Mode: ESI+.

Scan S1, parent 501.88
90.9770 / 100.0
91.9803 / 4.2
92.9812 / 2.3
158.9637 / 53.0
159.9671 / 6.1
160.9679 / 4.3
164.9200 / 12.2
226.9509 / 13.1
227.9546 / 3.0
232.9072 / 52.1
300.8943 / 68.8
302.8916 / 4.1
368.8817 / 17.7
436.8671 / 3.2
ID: Likely inorganic or metal-containing ion. Estimated probability 0.80. It comes off at 160 s.

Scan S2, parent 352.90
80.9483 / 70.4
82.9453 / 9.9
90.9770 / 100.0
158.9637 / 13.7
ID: Likely inorganic or metal-containing ion. Estimated probability 0.80. It comes off at 162 s.

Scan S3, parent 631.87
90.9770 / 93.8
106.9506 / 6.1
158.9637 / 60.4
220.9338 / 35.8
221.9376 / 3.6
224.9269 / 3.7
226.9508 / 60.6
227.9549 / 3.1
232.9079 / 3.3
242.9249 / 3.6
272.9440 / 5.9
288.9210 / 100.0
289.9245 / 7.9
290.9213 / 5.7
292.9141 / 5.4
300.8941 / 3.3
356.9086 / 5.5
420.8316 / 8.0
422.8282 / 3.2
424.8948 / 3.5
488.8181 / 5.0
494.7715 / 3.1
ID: Likely inorganic or metal-containing ion. Estimated probability 0.80. It comes off at 158 s.

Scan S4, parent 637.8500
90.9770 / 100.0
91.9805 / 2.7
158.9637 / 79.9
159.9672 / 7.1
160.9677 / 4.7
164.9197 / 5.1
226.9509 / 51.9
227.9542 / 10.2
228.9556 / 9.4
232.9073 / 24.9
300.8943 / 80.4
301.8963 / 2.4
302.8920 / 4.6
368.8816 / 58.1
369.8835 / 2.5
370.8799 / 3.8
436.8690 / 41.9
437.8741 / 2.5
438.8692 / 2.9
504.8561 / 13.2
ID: Likely inorganic or metal-containing ion. Estimated probability 0.80. It comes off at 160 s.

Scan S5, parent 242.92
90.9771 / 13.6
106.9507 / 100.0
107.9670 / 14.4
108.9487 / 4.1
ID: Likely inorganic or metal-containing ion. Estimated probability 0.65. It comes off at 164 s.

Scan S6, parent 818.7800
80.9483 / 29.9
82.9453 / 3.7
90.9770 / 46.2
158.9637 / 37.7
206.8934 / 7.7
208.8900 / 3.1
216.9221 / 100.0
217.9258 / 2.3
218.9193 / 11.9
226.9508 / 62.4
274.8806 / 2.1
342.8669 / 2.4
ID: Probably not a sample metabolite as such: salt cluster ion, C10H10O20Cl2Na13+. Estimated probability 0.88. It comes off at 165 s.

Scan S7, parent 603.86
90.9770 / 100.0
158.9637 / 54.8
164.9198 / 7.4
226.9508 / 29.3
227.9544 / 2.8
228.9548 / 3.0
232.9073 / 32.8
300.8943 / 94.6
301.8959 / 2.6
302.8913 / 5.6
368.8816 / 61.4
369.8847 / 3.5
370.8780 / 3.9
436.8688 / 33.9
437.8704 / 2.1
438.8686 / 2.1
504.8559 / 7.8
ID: Likely inorganic or metal-containing ion. Estimated probability 0.65. It comes off at 161 s.

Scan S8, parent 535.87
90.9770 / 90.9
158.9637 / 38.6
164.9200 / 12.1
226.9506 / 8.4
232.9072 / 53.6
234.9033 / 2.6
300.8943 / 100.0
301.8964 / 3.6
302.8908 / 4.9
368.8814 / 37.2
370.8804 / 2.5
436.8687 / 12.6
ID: Likely inorganic or metal-containing ion. Estimated probability 0.80. It comes off at 160 s.

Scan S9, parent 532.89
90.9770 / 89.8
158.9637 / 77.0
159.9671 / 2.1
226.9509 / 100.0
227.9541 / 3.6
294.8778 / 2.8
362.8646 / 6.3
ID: Likely inorganic or metal-containing ion. Estimated probability 0.80. It comes off at 157 s.

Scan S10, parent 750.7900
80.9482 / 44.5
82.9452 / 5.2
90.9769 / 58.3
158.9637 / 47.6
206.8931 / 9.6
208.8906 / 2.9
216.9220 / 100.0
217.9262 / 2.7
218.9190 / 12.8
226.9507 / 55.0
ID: Probably not a sample metabolite as such: salt cluster ion, C9H9O18Cl2Na12+. Estimated probability 0.92. It comes off at 164 s.

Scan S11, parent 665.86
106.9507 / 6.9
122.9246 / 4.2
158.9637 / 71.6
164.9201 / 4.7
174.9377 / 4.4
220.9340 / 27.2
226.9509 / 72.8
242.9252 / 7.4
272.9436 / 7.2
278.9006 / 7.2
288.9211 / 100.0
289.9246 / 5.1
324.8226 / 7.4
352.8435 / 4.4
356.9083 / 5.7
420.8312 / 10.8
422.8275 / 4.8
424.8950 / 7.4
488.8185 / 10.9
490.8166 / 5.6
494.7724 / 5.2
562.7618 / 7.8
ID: Likely inorganic or metal-containing ion. Estimated probability 0.65. It comes off at 158 s.

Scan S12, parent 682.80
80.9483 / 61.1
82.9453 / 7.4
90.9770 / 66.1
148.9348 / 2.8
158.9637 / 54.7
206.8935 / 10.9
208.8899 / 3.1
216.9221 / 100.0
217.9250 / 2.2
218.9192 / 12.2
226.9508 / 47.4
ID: Likely inorganic or metal-containing ion. Estimated probability 0.80. It comes off at 165 s.

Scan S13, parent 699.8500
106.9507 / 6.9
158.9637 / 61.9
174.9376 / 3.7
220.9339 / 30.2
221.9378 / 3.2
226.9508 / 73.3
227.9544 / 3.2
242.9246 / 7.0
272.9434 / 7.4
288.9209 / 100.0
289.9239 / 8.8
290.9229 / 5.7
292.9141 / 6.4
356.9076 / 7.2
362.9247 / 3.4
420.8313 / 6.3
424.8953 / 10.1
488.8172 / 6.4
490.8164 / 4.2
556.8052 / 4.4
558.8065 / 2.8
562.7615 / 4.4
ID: Likely inorganic or metal-containing ion. Estimated probability 0.80. It comes off at 158 s.

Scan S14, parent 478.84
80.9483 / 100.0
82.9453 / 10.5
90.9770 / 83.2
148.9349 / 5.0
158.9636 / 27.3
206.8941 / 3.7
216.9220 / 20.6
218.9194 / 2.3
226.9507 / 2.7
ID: Likely inorganic or metal-containing ion. Estimated probability 0.80. It comes off at 164 s.

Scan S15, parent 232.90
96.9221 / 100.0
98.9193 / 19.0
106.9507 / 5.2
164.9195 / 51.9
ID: Likely inorganic or metal-containing ion. Estimated probability 0.80. It comes off at 164 s.

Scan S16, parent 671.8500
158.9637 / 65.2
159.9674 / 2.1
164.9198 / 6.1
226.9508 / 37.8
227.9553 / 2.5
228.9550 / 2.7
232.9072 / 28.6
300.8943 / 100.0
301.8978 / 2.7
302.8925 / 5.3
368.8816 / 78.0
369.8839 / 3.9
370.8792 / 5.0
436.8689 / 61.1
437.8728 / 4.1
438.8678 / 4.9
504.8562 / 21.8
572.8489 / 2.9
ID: Likely inorganic or metal-containing ion. Estimated probability 0.65. It comes off at 160 s.

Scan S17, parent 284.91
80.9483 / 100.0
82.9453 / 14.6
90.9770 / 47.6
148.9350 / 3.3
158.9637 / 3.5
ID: Likely inorganic or metal-containing ion. Estimated probability 0.80. It comes off at 163 s.

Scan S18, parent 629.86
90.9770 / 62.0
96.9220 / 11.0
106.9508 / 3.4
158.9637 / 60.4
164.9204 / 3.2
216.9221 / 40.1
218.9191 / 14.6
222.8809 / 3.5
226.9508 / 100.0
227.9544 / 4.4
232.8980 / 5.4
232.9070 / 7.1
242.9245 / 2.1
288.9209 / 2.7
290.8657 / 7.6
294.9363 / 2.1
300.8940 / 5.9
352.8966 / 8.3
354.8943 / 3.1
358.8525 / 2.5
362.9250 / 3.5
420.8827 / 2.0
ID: Likely inorganic or metal-containing ion. Estimated probability 0.80. It comes off at 165 s.

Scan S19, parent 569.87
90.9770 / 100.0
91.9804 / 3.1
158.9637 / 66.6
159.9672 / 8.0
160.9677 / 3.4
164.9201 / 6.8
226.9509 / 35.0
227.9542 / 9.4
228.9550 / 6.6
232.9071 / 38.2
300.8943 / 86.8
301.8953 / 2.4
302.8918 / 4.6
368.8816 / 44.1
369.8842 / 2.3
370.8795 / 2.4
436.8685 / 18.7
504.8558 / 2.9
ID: Likely inorganic or metal-containing ion. Estimated probability 0.65. It comes off at 160 s.

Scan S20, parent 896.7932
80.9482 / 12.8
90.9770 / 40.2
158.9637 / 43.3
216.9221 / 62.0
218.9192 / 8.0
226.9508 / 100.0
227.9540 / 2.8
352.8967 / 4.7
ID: Probably not a sample metabolite as such: salt cluster ion, C12H12O24ClNa14+. Estimated probability 0.86. It comes off at 163 s.

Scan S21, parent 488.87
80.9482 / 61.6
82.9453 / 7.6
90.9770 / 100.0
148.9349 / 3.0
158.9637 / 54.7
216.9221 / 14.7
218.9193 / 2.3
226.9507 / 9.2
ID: Likely inorganic or metal-containing ion. Estimated probability 0.80. It comes off at 162 s.

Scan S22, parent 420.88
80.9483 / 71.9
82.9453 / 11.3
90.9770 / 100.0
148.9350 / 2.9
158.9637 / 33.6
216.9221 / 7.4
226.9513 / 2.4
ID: Likely inorganic or metal-containing ion. Estimated probability 0.80. It comes off at 162 s.

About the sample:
Organism or sample type: Nostoc punctiforme
Mass spectrometer: Q Exactive
Preparation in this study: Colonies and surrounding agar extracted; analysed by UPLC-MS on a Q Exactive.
Study design: Nostoc punctiforme wild type and a pks2 knockout mutant were grown on nitrogen-replete (BG11) and nitrogen-free (BG110) agar. Colonies and surrounding agar were extracted to compare metabolite profiles between mutant and wild type.
Run details: extract: colony and surrounding agar; genotype: pks2 knockout; strain: ATCC 29133 (PCC 73102); medium: BG11 agar (with nitrogen)
Study: Nostoc punctiforme ATCC 29133
